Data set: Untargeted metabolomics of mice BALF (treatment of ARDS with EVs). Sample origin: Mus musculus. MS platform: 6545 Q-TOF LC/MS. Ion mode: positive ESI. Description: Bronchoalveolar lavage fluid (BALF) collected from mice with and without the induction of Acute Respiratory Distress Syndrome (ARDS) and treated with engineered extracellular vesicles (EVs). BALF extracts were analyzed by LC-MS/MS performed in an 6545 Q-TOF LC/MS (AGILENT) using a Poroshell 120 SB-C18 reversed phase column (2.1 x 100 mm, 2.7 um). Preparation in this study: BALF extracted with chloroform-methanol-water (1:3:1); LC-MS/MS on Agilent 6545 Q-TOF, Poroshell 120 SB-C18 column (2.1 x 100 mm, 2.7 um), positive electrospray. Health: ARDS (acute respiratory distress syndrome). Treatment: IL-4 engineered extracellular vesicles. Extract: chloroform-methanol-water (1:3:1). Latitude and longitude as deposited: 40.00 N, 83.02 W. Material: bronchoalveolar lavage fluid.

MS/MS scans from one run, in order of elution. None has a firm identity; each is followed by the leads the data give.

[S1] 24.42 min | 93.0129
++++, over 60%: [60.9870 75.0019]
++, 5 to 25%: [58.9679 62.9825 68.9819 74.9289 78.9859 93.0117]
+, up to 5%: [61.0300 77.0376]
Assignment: Best ion formula, uncertain: CH5N2OS+. The call may need more than this one scan. Much of the strong signal is not assigned to this ion.

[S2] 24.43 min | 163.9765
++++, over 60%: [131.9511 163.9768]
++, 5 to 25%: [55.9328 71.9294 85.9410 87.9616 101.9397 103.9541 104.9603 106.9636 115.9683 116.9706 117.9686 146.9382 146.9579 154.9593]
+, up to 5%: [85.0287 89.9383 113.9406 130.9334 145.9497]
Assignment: Likely inorganic or metal-containing ion.

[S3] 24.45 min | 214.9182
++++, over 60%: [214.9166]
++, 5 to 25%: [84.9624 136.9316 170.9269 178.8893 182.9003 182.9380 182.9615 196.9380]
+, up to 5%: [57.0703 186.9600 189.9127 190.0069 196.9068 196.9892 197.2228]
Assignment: Likely inorganic or metal-containing ion. This scan alone may not settle the call.

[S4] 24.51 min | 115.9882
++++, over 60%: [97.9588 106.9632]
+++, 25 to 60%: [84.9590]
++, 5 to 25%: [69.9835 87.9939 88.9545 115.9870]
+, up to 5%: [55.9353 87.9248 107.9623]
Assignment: Likely inorganic or metal-containing ion.

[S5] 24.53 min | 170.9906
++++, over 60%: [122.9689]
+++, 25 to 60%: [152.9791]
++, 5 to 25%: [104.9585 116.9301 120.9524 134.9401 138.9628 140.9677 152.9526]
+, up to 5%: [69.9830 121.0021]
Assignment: Likely inorganic or metal-containing ion.

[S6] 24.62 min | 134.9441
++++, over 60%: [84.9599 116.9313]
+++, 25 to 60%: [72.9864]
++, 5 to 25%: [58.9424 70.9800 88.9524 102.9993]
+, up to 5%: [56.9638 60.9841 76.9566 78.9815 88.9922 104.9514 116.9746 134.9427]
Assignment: Likely inorganic or metal-containing ion.

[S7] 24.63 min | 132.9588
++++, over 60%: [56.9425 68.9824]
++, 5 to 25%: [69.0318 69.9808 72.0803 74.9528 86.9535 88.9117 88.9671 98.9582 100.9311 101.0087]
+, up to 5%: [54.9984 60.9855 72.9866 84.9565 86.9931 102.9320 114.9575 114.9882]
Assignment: Likely inorganic or metal-containing ion.

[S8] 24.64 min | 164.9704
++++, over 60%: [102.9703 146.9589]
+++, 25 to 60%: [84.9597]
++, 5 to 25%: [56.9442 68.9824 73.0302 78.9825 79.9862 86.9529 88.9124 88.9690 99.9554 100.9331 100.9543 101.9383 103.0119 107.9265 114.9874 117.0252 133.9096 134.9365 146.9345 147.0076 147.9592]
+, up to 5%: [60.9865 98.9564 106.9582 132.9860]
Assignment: Likely inorganic or metal-containing ion.

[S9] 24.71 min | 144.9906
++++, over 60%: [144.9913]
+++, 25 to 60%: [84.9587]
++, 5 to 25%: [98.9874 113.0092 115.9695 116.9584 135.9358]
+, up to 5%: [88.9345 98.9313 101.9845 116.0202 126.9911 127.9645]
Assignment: Likely inorganic or metal-containing ion.

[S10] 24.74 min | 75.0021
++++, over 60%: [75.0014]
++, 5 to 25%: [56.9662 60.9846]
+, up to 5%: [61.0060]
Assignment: Likely inorganic or metal-containing ion. This scan alone may not settle the call.

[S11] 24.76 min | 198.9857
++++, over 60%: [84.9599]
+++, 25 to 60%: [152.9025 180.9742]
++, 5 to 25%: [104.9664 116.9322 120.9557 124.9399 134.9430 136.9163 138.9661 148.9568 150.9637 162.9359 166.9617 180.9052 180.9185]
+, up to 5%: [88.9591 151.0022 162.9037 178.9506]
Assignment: Likely inorganic or metal-containing ion.

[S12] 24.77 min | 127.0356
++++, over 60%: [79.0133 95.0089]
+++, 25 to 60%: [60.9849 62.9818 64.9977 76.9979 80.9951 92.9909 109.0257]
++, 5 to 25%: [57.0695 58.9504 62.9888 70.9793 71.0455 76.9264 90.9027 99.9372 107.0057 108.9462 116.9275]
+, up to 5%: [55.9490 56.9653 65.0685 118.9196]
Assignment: Likely magnesium adduct ion: MgC3H7N2O2+.

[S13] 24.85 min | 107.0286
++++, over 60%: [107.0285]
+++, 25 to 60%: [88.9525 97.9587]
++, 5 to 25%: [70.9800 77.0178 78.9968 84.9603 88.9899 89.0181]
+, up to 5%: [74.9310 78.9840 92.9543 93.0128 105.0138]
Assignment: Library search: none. Formula: undetermined. Neutral losses: H2O to 89.0181, C2H4 to 78.9968, CH2O to 77.0178.

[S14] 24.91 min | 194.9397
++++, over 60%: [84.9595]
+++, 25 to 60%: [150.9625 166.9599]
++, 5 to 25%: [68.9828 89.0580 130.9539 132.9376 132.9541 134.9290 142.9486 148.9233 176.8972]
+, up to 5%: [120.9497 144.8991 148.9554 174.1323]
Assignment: Best ion formula, uncertain: C5HClN2NaOS+. This scan alone may not settle the call.

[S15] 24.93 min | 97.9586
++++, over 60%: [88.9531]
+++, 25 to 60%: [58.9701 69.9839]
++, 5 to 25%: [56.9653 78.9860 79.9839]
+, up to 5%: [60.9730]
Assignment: Likely inorganic or metal-containing ion.
